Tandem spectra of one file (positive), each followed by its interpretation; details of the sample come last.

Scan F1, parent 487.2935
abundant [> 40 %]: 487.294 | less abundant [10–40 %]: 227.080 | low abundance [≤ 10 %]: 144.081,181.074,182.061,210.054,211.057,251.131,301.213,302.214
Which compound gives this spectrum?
The ion is C29H40N2NaO3+. Eluted at 484 s.

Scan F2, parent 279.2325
abundant [> 40 %]: 81.070 [C6H9+],93.070 [C7H9+],95.085 [C7H11+],107.085 [C8H11+],121.101 [C9H13+],135.117 [C10H15+] | less abundant [10–40 %]: 109.101 [C8H13+],131.085 [C10H11+],145.102 [C11H13+],149.132 [C11H17+]
Best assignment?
Probably FA 18:3, C18H30O2, as [M+H]+. (p = 0.81). Eluted at 493 s.

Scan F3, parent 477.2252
abundant [> 40 %]: 279.064 [C17H11O4+],477.225 [C27H34NaO6+ (precursor)] | less abundant [10–40 %]: 111.117 [C8H15+],280.066,389.174 [C25H25O4+ (loss of C2H9NaO2)] | low abundance [≤ 10 %]: 123.041,171.005,390.174,474.347,475.353
Which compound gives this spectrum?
Tentatively CC(C)C(=O)OCC(C)(C)C(OC(=O)c1ccccc1C(=O)OCc1ccccc1)C(C)C or a related isomer (C27H34O6, [M+Na]+). Likely class: Benzene and substituted derivatives. (p = 0.54). Eluted at 511 s.
Ranked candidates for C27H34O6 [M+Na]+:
- CC(C)C(=O)OCC(C)(C)C(OC(=O)c1ccccc1C(=O)OCc1ccccc1)C(C)C, p=0.54
- CCCC(=O)OCC(C)(C)C(OC(=O)c1ccccc1C(=O)OCc1ccccc1)C(C)C, p=0.08
- CC(C)C(=O)OC(C(C)C)C(C)(C)COC(=O)c1ccccc1C(=O)OCc1ccccc1 (in silico), p=0.03
- other, p=0.35

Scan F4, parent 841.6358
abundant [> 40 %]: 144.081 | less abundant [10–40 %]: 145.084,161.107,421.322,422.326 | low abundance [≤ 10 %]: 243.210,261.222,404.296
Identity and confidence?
By mass alone: 161.107 C10H13N2+, 144.081 C10H10N+. Eluted at 515 s.

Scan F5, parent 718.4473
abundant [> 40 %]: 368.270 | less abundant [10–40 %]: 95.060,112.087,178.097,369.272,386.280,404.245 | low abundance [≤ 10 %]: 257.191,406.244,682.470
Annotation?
By mass alone: 112.087 C5H10N3+, 95.060 C5H7N2+. Eluted at 517 s.

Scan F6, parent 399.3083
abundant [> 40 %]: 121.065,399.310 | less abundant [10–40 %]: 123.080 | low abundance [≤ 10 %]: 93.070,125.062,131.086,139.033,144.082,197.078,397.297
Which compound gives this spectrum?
By mass alone: 131.086 C10H11+, 123.080 C8H11O+, 121.065 C8H9O+. Eluted at 528 s.

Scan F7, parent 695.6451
abundant [> 40 %]: 348.327 [C23H42NO+] | less abundant [10–40 %]: 88.112 [C5H14N+],170.154 [C10H20NO+],177.164 [C13H21+],184.170 [C11H22NO+],198.185 [C12H24NO+],243.211 [C18H27+],261.221 [C18H29O+],349.330 | low abundance [≤ 10 %]: 156.138 [C9H18NO+]
What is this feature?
C46H83N2O2+; most likely C23H41NO as [2M+H]+. No structure assigned. Another ion of the same compound would help confirm this. (p = 0.75). Eluted at 535 s.

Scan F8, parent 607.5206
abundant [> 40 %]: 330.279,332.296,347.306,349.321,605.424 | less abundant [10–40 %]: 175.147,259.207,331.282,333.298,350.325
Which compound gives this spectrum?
Unknown. Eluted at 559 s.

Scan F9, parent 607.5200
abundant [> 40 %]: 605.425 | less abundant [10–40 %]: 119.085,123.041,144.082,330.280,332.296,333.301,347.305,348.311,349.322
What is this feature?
By mass alone: 119.085 C9H11+. Eluted at 564 s.

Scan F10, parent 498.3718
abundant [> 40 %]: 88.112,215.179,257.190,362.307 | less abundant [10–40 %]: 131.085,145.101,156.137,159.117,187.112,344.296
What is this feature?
By mass alone: 159.117 C12H15+, 145.101 C11H13+, 131.085 C10H11+, 88.112 C5H14N+. Eluted at 572 s.

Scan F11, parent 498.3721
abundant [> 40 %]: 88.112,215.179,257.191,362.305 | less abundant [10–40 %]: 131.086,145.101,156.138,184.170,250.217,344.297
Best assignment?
By mass alone: 156.138 C9H18NO+, 145.101 C11H13+, 88.112 C5H14N+. Eluted at 574 s.

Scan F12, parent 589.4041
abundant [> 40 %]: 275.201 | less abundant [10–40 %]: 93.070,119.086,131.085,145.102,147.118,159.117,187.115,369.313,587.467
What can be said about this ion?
By mass alone: 131.085 C10H11+, 93.070 C7H9+. Eluted at 575 s.

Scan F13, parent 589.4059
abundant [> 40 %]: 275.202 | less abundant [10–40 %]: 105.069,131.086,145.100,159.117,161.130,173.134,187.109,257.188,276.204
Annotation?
By mass alone: 159.117 C12H15+, 131.086 C10H11+. Eluted at 577 s.

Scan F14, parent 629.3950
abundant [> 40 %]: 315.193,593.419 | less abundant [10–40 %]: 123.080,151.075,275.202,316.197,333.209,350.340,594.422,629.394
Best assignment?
By mass alone: 151.075 C9H11O2+, 123.080 C8H11O+. Eluted at 578 s.

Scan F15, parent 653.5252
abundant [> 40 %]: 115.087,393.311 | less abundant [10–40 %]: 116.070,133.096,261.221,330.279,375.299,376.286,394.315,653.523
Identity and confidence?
By mass alone: 133.096 C5H13N2O2+, 116.070 C5H10NO2+, 115.087 C5H11N2O+. Eluted at 581 s.

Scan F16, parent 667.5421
abundant [> 40 %]: 84.081 [C5H10N+],344.296,407.328 [C24H43N2O3+] | less abundant [10–40 %]: 129.102 [C6H13N2O+],130.086 [C6H12NO2+],147.113 [C6H15N2O2+],345.299,408.331,667.543 [C42H71N2O4+ (precursor)] | low abundance [≤ 10 %]: 261.223
What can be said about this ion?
Tentatively CCCCCC=CCC=CCC=CCCCCC(=O)NCCCCC(NC(=O)CCCCC=CCC=CCC=CCCCCC)C(=O)O or a related isomer (C42H70N2O4, [M+H]+). Likely class: Carboxylic acids and derivatives. (p = 0.64). Eluted at 586 s.
Ranked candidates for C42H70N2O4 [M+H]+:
- CCCCCC=CCC=CCC=CCCCCC(=O)NCCCCC(NC(=O)CCCCC=CCC=CCC=CCCCCC)C(=O)O, p=0.64
- other, p=0.36

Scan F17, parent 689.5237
abundant [> 40 %]: 689.524 [C42H70N2NaO4+ (precursor)] | less abundant [10–40 %]: 383.304 [C25H39N2O+] | low abundance [≤ 10 %]: 121.062,123.042,368.294 [C25H38NO+],384.291,385.291,393.310 [C23H41N2O3+],429.310 [C26H41N2O3+],430.315
What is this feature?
Tentatively CCCCCC=CCC=CCC=CCCCCC(=O)NCCCCC(NC(=O)CCCCC=CCC=CCC=CCCCCC)C(=O)O or a related isomer (C42H70N2O4, [M+Na]+). Another ion of the same compound would help confirm this. (p = 0.58). Eluted at 587 s.

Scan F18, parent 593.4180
abundant [> 40 %]: 315.193 [C18H28NaO3+],593.418 [C36H58NaO5+ (precursor)] | less abundant [10–40 %]: 316.198,590.436 | low abundance [≤ 10 %]: 123.040,193.084,297.187,301.214 [C18H30NaO2+],591.407,591.436
Annotation?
Ion formula probably C36H58NaO5+. Another ion of the same compound would help confirm this. (p = 0.77). Eluted at 596 s.

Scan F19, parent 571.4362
abundant [> 40 %]: 79.053 [C6H7+],93.069 [C7H9+],107.086 [C8H11+],121.102,131.084,133.101 [C10H13+],145.100 [C11H13+],159.118,275.200 [C18H27O2+] | less abundant [10–40 %]: 147.117 [C11H15+]
What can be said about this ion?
Ion formula probably C36H59O5+. (p = 0.80). Eluted at 599 s.

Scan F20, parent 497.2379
abundant [> 40 %]: 123.040,137.058 [C6H10NaO2+],163.075 [C10H11O2+],179.068 [C8H12NaO3+],181.085 [C10H13O3+],193.085 [C11H13O3+],195.101 [C11H15O3+],209.078 [C9H14NaO4+],237.112 [C13H17O4+],494.568
Identity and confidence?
Ion formula probably C23H38NaO10+. (p = 0.67). Eluted at 601 s.

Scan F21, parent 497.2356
abundant [> 40 %]: 123.042,137.059 [C8H9O2+],179.067 [C8H12NaO3+],181.085 [C10H13O3+],193.084 [C9H14NaO3+],195.100 [C9H16NaO3+],209.078 [C9H14NaO4+],237.111 [C13H17O4+],494.566,495.570
Which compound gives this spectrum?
Ion formula probably C23H38NaO10+. A better scan would help confirm this. (p = 0.73). Eluted at 606 s.

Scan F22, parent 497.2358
abundant [> 40 %]: 121.062 [C6H10NaO+],123.041,137.056 [C6H10NaO2+],179.067 [C8H12NaO3+],181.085,193.082,195.099 [C9H16NaO3+],237.112 [C13H17O4+],253.140 [C12H22NaO4+],494.568
What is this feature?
Ion formula probably C23H38NaO10+. A better scan would help confirm this. (p = 0.71). Eluted at 608 s.

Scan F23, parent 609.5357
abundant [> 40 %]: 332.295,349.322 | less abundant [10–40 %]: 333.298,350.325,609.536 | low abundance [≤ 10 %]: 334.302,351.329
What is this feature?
Formula candidates: C40H69N2O2+ (score 0.72, explains 73%). The first would be C40H68N2O2 as [M+H]+. If C40H69N2O2+: main product ions: 349.322 C22H41N2O+, 332.295 C22H38NO+. Eluted at 610 s.

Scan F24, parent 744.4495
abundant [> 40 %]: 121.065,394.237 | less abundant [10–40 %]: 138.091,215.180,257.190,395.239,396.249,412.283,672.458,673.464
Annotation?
By mass alone: 121.065 C8H9O+. Eluted at 614 s.

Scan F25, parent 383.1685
abundant [> 40 %]: 121.063 [C6H10NaO+],123.041,179.068 [C8H12NaO3+],181.083 [C8H14NaO3+],197.082,209.076,237.111 [C13H17O4+],251.093 | less abundant [10–40 %]: 144.080,255.123 [C13H19O5+]
Annotation?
C17H28NaO8+; most likely C17H28O8 as [M+Na]+. No structure assigned. A better scan would help confirm this. (p = 0.83). Eluted at 617 s.

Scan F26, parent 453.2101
abundant [> 40 %]: 123.040,177.091 [C11H13O2+],181.086 [C10H13O3+],193.085 [C11H13O3+],195.097,207.099 [C10H16NaO3+],209.082 [C11H13O4+],223.095 [C10H16NaO4+],251.124,453.211 [C21H34NaO9+ (precursor)]
Annotation?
Ion formula probably C21H34NaO9+. (p = 0.54). Eluted at 626 s.

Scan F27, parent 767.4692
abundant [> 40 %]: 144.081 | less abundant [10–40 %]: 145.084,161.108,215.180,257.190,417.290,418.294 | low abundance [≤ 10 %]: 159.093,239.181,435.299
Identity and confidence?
By mass alone: 161.108 C10H13N2+, 144.081 C10H10N+. Eluted at 631 s.

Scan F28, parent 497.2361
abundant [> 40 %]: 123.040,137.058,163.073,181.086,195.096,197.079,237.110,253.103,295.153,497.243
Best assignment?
Not annotated. Eluted at 647 s.

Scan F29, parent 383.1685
abundant [> 40 %]: 121.063 [C6H10NaO+],123.041,137.054,163.072 [C8H12NaO2+],209.078 [C9H14NaO4+],235.131 [C12H20NaO3+],237.110 [C11H18NaO4+],253.104 [C11H18NaO5+],255.121,381.182
Annotation?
C17H28NaO8+; most likely C17H28O8 as [M+Na]+. No structure assigned. (p = 0.85). Eluted at 650 s.

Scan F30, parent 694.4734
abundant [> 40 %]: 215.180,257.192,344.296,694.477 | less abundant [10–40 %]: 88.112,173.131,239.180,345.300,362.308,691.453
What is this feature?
By mass alone: 88.112 C5H14N+. Eluted at 656 s.

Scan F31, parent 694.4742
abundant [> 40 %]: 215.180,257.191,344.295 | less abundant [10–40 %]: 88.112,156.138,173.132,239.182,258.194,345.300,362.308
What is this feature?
By mass alone: 173.132 C13H17+, 156.138 C9H18NO+, 88.112 C5H14N+. Eluted at 659 s.

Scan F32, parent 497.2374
abundant [> 40 %]: 123.041,137.059 [C8H9O2+],181.080,237.111 [C13H17O4+],495.263 | less abundant [10–40 %]: 179.067 [C8H12NaO3+],209.079,221.114 [C11H18NaO3+],253.108 [C13H17O5+],295.152 [C14H24NaO5+]
Annotation?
Ion formula probably C23H38NaO10+. (p = 0.65). Eluted at 660 s.

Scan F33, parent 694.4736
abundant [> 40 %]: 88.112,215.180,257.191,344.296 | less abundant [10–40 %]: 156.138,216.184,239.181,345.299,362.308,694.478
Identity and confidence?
By mass alone: 156.138 C9H18NO+, 88.112 C5H14N+. Eluted at 661 s.

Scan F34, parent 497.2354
abundant [> 40 %]: 123.042,179.068 [C8H12NaO3+],181.084 [C8H14NaO3+],237.109 [C11H18NaO4+],251.121 | less abundant [10–40 %]: 163.076,179.104 [C9H16NaO2+],209.080 [C11H13O4+],253.137,309.130 [C14H22NaO6+]
Annotation?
C23H38NaO10+; most likely C23H38O10 as [M+Na]+. No structure assigned. A better scan would help confirm this. (p = 0.84). Eluted at 665 s.

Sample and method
MS platform: maXis
Study design: Crude synthetic mixtures of N-acyl amides, made with fatty acids of different chain lengths and unsaturation, were analysed by LC-MS/MS. The spectra serve as reference standards for reverse metabolomics searches of public datasets. There is no biological comparison.
Preparation in this study: Fatty acids chemically coupled to amines; crude mixtures analysed by LC-MS/MS on a Bruker maXis Q-ToF in positive mode, Kinetex polar C18 column, water/acetonitrile with 0.1% formic acid gradient.
Run details: material: synthetic N-acyl amide mixture from C18:3 fatty acid; method: LC-MS/MS positive mode, maXis Q-ToF; run type: standard
Study: Synthetic mixtures of acyl amides
Tags: acyl amides, lipid
